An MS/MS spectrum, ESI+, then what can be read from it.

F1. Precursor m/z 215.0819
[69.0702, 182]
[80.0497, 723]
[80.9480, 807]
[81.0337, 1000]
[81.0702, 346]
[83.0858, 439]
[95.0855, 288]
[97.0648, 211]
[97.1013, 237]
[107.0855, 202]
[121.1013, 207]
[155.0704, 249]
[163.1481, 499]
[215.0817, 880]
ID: Composition C12H11N2O2+; not identified further. A better scan would help confirm this. Retention 204 s.

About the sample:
Source: Homo sapiens
Mass spectrometer: Q Exactive
Material: human milk
Accession: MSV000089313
